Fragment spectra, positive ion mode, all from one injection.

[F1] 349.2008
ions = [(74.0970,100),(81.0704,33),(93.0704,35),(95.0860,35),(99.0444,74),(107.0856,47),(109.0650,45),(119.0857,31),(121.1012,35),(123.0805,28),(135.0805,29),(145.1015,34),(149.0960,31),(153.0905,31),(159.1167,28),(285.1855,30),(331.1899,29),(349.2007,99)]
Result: C20H29O5+; most likely C20H28O5 as [M+H]+. No structure assigned. RT 254 s.
Fragment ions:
- 349.2007 precursor
- 285.1855 C19H25O2+ loss of CH2O2 + H2O
- 153.0905 C9H13O2+ loss of C11H16O3
- 149.0960 C10H13O+
- 135.0805 C9H11O+
- 123.0805 C8H11O+
- 119.0857 C9H11+
- 109.0650 C7H9O+
- 107.0856 C8H11+
- 99.0444 C5H7O2+
- 95.0860 C7H11+
- 93.0704 C7H9+
- 81.0704 C6H9+

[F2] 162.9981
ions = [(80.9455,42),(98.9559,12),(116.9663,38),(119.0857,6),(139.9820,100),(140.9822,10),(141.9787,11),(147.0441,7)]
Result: Likely inorganic or metal-containing ion. RT 257 s.

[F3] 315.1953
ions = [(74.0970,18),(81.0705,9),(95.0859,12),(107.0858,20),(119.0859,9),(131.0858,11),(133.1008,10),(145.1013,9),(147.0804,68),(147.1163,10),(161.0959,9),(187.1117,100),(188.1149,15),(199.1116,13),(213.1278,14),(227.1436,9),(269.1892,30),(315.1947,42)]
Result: [M+H]+ of C20H26O3; a weak lead is CC(C)c1ccc2c(c1)C(=O)CC1C(C)(C(=O)O)CCCC21C or something close to it. Likely class: Prenol lipids. RT 257 s.
Ranked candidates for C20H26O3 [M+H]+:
- CC(C)c1ccc2c(c1)C(=O)CC1C(C)(C(=O)O)CCCC21C, p=0.11
- CC(C)c1ccc2c(c1)C(=O)CC1C(C)(OC=O)CCCC21C, p=0.08
- 12-Oxograndiflorenic acid, C=C1CC23CCC4C(C)(C(=O)O)CCCC4(C)C2=CC(=O)C1C3, p=0.06
- CC(C)c1ccc2c(c1)CC(=O)C1C(C)(C(=O)O)CCCC21C, p=0.05
- CC(C)c1ccc2c(c1)C(=O)CC1(C)C(C(=O)O)CCCC21C, p=0.04
- none of these, p=0.66
Fragment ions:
- 315.1947 precursor
- 227.1436 C16H19O+ loss of C4H8O2
- 213.1278 C15H17O+ loss of C5H10O2
- 199.1116 C14H15O+ loss of C6H12O2
- 187.1117 C13H15O+ loss of C7H12O2
- 161.0959 C11H13O+ loss of C9H14O2
- 119.0859 C9H11+ loss of C11H16O3
- 107.0858 C8H11+
- 95.0859 C7H11+
- 81.0705 C6H9+

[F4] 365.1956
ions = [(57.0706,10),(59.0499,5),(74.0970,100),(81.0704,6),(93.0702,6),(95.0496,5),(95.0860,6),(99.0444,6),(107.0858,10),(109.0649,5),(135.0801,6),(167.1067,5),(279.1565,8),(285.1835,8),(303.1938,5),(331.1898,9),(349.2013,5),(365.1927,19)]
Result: Best ion formula, uncertain: C20H29O6+. Some main peaks are unassigned, so the spectrum may be mixed. RT 257 s.

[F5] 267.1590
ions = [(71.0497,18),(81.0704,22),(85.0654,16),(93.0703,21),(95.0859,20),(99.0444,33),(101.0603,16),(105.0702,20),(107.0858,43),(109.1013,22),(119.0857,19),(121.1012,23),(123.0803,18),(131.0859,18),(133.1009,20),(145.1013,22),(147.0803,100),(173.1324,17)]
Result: C15H23O4+; most likely C15H22O4 as [M+H]+. No structure assigned. RT 258 s.
Fragment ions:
- 123.0803 C8H11O+ loss of C7H12O3
- 119.0857 C9H11+ loss of C6H12O4
- 109.1013 C8H13+ loss of C7H10O4
- 107.0858 C8H11+ loss of C7H12O4
- 105.0702 C8H9+ loss of C7H14O4
- 101.0603 C5H9O2+ loss of C10H14O2
- 99.0444 C5H7O2+ loss of C10H16O2
- 95.0859 C7H11+ loss of C8H12O4
- 93.0703 C7H9+ loss of C8H14O4
- 85.0654 C5H9O+ loss of C10H14O3
- 81.0704 C6H9+ loss of C9H14O4
- 71.0497 C4H7O+ loss of C11H16O3

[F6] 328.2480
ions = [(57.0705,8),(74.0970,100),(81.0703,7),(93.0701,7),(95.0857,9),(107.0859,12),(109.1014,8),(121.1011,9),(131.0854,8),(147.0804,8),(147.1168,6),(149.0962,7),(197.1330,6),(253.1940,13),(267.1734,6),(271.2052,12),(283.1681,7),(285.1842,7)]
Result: Best ion formula, uncertain: C18H34NO4+. RT 258 s.
Fragment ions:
- 197.1330 C15H17+ loss of C3H17NO4
- 149.0962 C10H13O+ loss of C8H21NO3
- 109.1014 C8H13+
- 107.0859 C8H11+
- 95.0857 C7H11+
- 93.0701 C7H9+
- 81.0703 C6H9+
- 57.0705 C4H9+

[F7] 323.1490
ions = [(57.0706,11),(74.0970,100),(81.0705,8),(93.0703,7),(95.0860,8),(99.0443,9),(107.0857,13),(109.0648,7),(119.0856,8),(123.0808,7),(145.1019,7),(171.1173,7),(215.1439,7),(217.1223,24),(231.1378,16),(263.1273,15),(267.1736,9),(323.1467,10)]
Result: C17H23O6+; most likely C17H22O6 as [M+H]+. No structure assigned. Some main peaks are unassigned, so the spectrum may be mixed. RT 258 s.

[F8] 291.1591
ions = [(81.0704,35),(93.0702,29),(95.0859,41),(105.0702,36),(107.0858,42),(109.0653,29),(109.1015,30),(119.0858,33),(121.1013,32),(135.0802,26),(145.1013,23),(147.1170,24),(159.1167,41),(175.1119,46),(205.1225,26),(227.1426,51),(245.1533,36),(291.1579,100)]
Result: C17H23O4+; most likely C17H22O4 as [M+H]+. No structure assigned. RT 259 s.
Fragment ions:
- 291.1579 precursor
- 245.1533 C16H21O2+ loss of CH2O2
- 227.1426 C16H19O+ loss of CH2O2 + H2O
- 205.1225 C13H17O2+ loss of C4H6O2
- 175.1119 C12H15O+ loss of C5H8O3
- 135.0802 C9H11O+ loss of C8H12O3
- 119.0858 C9H11+ loss of C8H12O4
- 109.1015 C8H13+ loss of C9H10O4
- 109.0653 C7H9O+ loss of C10H14O3
- 107.0858 C8H11+ loss of C9H12O4
- 105.0702 C8H9+ loss of C9H14O4
- 95.0859 C7H11+ loss of C10H12O4
- 93.0702 C7H9+ loss of C10H14O4
- 81.0704 C6H9+

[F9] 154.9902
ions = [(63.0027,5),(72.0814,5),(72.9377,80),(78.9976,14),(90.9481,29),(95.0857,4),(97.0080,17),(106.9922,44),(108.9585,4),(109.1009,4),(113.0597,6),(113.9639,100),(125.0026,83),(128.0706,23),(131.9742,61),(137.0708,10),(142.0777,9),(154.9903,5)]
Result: Likely iron adduct ion: FeC4H7N2O+. RT 260 s.

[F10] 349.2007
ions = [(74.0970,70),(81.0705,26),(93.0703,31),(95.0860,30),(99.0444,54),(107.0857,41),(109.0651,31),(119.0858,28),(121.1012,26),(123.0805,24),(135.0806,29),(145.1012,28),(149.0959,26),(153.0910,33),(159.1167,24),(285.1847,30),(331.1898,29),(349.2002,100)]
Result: C20H29O5+; most likely C20H28O5 as [M+H]+. No structure assigned. RT 260 s.
Fragment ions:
- 349.2002 precursor
- 285.1847 C19H25O2+ loss of CH2O2 + H2O
- 153.0910 C9H13O2+ loss of C11H16O3
- 149.0959 C10H13O+
- 135.0806 C9H11O+
- 123.0805 C8H11O+
- 119.0858 C9H11+
- 109.0651 C7H9O+
- 107.0857 C8H11+
- 99.0444 C5H7O2+
- 95.0860 C7H11+
- 93.0703 C7H9+
- 81.0705 C6H9+

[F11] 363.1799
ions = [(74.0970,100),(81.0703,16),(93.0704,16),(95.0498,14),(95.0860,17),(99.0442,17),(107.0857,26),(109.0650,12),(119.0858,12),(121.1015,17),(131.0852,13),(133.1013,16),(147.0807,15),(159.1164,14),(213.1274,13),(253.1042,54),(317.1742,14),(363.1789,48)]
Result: Ion formula C20H27O6+; adduct and structure open. RT 261 s.
Fragment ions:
- 363.1789 precursor
- 213.1274 C15H17O+ loss of C5H10O5
- 119.0858 C9H11+
- 109.0650 C7H9O+
- 107.0857 C8H11+
- 99.0442 C5H7O2+
- 95.0860 C7H11+
- 95.0498 C6H7O+
- 93.0704 C7H9+
- 81.0703 C6H9+

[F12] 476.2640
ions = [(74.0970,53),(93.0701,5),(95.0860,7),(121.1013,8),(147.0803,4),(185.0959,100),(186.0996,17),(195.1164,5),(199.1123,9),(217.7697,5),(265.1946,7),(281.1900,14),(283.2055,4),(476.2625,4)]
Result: Candidate ion formulas, none certain: C26H38NO7+ (75% of fragment height). Assuming C26H38NO7+: assigned ions: 283.2055 C20H27O+, 281.1900 C20H25O+, 265.1946 C20H25+, 199.1123 C14H15O+, 195.1164 C15H15+, 185.0959 C13H13O+, 95.0860 C7H11+, 93.0701 C7H9+, 74.0970 C4H12N+. RT 262 s.

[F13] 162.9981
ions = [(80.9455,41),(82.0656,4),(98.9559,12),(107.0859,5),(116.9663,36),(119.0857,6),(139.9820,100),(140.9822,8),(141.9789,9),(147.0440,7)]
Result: Likely inorganic or metal-containing ion. RT 263 s.

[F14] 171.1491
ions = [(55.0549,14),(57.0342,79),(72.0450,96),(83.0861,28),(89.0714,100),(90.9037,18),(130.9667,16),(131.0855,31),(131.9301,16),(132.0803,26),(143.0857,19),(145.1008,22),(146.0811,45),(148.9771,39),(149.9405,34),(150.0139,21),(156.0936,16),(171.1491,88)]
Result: C9H19N2O+; most likely C9H18N2O as [M+H]+. No structure assigned. RT 265 s.

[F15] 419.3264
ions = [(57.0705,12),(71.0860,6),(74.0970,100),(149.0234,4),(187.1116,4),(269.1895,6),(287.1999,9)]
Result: Candidate ion formulas, none certain: C25H43N2O3+ (69% of fragment height). Top candidate: [M+H]+ of C25H42N2O3. Assuming C25H43N2O3+: fragment formulas: 187.1116 C13H15O+, 149.0234 C8H5O3+, 74.0970 C4H12N+, 71.0860 C5H11+, 57.0705 C4H9+. RT 266 s.

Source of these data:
Source given for the study: environmental samples
MS platform: Q Exactive HF
Preparation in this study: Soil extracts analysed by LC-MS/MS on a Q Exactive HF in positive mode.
Setting: forest
Method: positive mode LC-MS/MS, Q Exactive HF
Material: forest soil
Study: Tuebingen Forest Soil Meta-Metabolome
Repository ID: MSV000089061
